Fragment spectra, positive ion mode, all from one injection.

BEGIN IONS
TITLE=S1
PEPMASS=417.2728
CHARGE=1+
69.0703 54 C5H9+
70.0654 54 C4H8N+
71.0859 64 C5H11+
81.0701 82 C6H9+
85.0286 211 C4H5O2+
95.0857 72 C7H11+
105.0702 52 C8H9+
107.0858 79 C8H11+
109.1014 80 C8H13+
111.0442 62 C6H7O2+
114.0915 64 C6H12NO+
123.1171 52 C9H15+
133.1013 55 C10H13+
149.0236 70 C8H5O3+
149.0963 89 C10H13O+
153.8774 51
159.1170 57 C12H15+
417.2729 999 C22H38N2NaO4+ precursor
END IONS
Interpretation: Tentative composition C22H38N2NaO4+. Another ion of the same compound would help confirm this. RT = 249 s

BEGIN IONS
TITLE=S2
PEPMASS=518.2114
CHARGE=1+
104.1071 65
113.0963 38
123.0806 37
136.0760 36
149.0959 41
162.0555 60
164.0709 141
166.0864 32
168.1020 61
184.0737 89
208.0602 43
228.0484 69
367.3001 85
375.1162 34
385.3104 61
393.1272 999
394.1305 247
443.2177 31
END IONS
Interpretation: Small ions: 104.1071 C5H14NO+. Candidate ion formulas, none certain: C29H32N3O4S+ (72% of fragment height). RT = 248 s

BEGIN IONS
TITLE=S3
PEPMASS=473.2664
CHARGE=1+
81.0702 121 C6H9+
93.0701 129 C7H9+
95.0856 209 C7H11+
107.0857 223 C8H11+
109.1014 167 C8H13+
119.0857 103 C9H11+
121.1012 134 C9H13+
123.1169 114 C9H15+
125.0962 135 C8H13O+
135.1170 237 C10H15+
137.0963 129 C9H13O+
145.1017 92 C11H13+
147.1168 105 C11H15+
149.0963 999 C10H13O+
173.1327 98 C13H17+
189.1274 270 C13H17O+
201.1639 94 C15H21+
357.2793 429
END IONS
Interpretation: Tentative composition C22H43NaO7P+. Another ion of the same compound would help confirm this. RT = 247 s

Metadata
Species: Mus musculus
MS platform: Q Exactive
This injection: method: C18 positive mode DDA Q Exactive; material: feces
Project: Maternal Infant Mouse Antibiotics
Keywords: antibiotics, milk
Repository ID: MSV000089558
